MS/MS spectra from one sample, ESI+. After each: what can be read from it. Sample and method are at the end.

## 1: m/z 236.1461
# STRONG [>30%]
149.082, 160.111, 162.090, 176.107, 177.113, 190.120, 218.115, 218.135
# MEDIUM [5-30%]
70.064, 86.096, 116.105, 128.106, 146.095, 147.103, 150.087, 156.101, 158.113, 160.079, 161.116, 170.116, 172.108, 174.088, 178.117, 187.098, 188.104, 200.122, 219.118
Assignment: Neutral losses: H2O to 218.135, 2 H2O to 200.122. Low-mass fragments fit 86.096 C5H12N+, 70.064 C4H8N+. Retention 21 s.

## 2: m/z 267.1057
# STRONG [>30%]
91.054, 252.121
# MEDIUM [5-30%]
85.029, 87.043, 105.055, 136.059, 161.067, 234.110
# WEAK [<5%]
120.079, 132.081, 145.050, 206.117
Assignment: Neutral losses: C6H12O6 to 87.043. Low-mass fragments fit 87.043 C4H7O2+, 85.029 C4H5O2+. Retention 24 s.

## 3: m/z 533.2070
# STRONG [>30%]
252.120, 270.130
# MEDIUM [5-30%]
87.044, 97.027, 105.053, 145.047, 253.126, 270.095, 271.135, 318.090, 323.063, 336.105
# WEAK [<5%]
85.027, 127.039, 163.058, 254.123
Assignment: Low-mass fragments fit 105.053 C4H9O3+, 87.044 C4H7O2+. Ranked ion formulas (unconfirmed): C21H33N4O12+ (100% of fragment height). Retention 25 s.

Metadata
Source given for the study: food metagenome
Mass spectrometer: maXis
Study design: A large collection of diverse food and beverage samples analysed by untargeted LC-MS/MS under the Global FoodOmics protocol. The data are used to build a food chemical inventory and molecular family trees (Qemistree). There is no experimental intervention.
Method: dilution 1x
Material: raw organic golden berries
Data set: GFOP - subsets - Qemistree
MassIVE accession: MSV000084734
